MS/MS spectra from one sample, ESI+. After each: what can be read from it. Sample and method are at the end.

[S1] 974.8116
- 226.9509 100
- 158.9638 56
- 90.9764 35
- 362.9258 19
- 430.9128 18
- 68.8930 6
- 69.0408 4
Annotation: Likely salt cluster ion: C14H10O24F6Na13+. (p = 0.88). Energy setting: 27.5.

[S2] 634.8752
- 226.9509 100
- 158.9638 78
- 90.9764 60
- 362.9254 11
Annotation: Reads as inorganic or metal-containing ion. (p = 0.80). Energy setting: 27.5.

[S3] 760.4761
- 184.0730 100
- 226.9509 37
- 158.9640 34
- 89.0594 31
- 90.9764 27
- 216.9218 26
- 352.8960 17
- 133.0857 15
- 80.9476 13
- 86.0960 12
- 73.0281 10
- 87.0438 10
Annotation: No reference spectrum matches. No confident formula. Small ions: 133.0857 C6H13O3+, 89.0594 C4H9O2+, 87.0438 C4H7O2+, 86.0960 C5H12N+, 73.0281 C3H5O2+. Often a marker: 133.0857 (polyethylene glycol unit), 89.0594 (polyethylene glycol unit); isomers are possible. Energy setting: 27.5.

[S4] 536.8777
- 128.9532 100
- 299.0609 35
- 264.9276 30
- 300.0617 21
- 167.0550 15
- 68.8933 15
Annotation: Reads as inorganic or metal-containing ion. (p = 0.80). Energy setting: 27.5.

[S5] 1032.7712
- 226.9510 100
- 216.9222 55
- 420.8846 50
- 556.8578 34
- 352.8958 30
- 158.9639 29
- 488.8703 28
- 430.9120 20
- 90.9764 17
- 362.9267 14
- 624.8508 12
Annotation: Likely salt cluster ion: C14O14ClF21Na9+. (p = 0.58). Energy setting: 27.5.

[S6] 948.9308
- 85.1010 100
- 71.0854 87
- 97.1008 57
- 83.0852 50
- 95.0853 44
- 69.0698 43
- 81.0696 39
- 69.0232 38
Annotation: Tentative composition C61H122NO5+. Energy setting: 27.5.
Peak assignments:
  69.0698 C5H9+
  71.0854 C5H11+
  81.0696 C6H9+
  83.0852 C6H11+
  85.1010 C6H13+
  95.0853 C7H11+
  97.1008 C7H13+

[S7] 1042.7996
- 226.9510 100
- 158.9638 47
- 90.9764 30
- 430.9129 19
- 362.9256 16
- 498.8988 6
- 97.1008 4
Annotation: Likely salt cluster ion: C15H11O26F6Na14+. (p = 0.90). Energy setting: 27.5.

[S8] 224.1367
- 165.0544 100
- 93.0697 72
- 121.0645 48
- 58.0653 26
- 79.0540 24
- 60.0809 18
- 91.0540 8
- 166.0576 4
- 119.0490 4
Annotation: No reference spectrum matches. No confident formula. Small ions: 60.0809 C3H10N+, 58.0653 C3H8N+. Energy setting: 27.5.

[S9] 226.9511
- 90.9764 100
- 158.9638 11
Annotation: Likely salt cluster ion: C3H3O6Na4+. (p = 0.97). Energy setting: 27.5.

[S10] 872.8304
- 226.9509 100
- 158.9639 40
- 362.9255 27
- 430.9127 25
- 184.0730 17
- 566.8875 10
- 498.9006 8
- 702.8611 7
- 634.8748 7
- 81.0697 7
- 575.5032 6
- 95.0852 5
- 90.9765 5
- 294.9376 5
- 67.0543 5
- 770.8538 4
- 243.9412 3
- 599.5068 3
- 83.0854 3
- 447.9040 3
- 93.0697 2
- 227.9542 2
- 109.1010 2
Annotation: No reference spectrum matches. No confident formula. Small ions: 95.0852 C7H11+, 81.0697 C6H9+. Energy setting: 27.5.

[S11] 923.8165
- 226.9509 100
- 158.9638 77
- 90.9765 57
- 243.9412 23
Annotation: Likely salt cluster ion: C12H12NO27Na14+. (p = 0.84). Energy setting: 27.5.

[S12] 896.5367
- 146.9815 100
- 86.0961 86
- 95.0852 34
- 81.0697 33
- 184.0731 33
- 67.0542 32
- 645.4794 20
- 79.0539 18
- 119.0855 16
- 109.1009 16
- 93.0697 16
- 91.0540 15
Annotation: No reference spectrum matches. No confident formula. Small ions: 119.0855 C9H11+, 109.1009 C8H13+, 95.0852 C7H11+, 93.0697 C7H9+, 91.0540 C7H7+, 86.0961 C5H12N+, 81.0697 C6H9+, 79.0539 C6H7+, 67.0542 C5H7+. Often a marker: 91.0540 (benzyl or tropylium); isomers are possible. Energy setting: 27.5.

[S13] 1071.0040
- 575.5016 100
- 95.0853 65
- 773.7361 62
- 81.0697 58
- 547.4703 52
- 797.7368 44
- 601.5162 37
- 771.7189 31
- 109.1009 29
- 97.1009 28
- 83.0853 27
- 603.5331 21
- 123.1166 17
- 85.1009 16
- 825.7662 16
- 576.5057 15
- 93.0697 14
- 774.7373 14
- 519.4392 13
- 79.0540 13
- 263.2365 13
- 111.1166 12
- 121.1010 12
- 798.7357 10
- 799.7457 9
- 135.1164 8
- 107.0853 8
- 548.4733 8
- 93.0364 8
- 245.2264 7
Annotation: Tentative composition C69H132NO6+. (p = 0.58). Energy setting: 27.5.
Peak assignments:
  79.0540 C6H7+
  81.0697 C6H9+
  83.0853 C6H11+
  85.1009 C6H13+
  93.0697 C7H9+
  95.0853 C7H11+
  97.1009 C7H13+
  107.0853 C8H11+
  109.1009 C8H13+
  111.1166 C8H15+
  121.1010 C9H13+
  123.1166 C9H15+
  135.1164 C10H15+
  245.2264 C18H29+
  263.2365 C18H31O+
  519.4392 C33H59O4+
  601.5162 C39H69O4+
  603.5331 C39H71O4+
  771.7189 C51H95O4+
  773.7361 C51H97O4+
  797.7368 C53H97O4+
  825.7662 C55H101O4+

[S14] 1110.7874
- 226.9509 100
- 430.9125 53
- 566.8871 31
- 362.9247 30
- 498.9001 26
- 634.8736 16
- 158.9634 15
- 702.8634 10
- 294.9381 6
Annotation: Likely salt cluster ion: C16H12O28F6Na15+. (p = 0.65). Energy setting: 27.5.

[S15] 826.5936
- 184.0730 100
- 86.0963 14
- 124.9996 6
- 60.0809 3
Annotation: Likely formula C46H84NO9P ([M+H]+, ion C46H85NO9P+). Likely class: Glycerophospholipids. (p = 0.87). Energy setting: 27.5.
Peak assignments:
  86.0963 C5H12N+
  124.9996 C2H6O4P+

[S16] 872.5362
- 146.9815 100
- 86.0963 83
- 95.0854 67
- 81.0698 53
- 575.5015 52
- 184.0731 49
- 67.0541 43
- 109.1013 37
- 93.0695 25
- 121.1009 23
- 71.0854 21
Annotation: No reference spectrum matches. No confident formula. Small ions: 121.1009 C9H13+, 109.1013 C8H13+, 95.0854 C7H11+, 93.0695 C7H9+, 86.0963 C5H12N+, 81.0698 C6H9+, 71.0854 C5H11+, 67.0541 C5H7+. Energy setting: 27.5.

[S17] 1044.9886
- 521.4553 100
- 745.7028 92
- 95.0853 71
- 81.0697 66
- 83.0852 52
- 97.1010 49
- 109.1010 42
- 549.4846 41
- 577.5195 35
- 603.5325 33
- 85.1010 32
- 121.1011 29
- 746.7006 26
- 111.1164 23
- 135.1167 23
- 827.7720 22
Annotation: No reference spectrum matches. No confident formula. Small ions: 135.1167 C10H15+, 121.1011 C9H13+, 111.1164 C8H15+, 109.1010 C8H13+, 97.1010 C7H13+, 95.0853 C7H11+, 85.1010 C6H13+, 83.0852 C6H11+, 81.0697 C6H9+. Energy setting: 27.5.
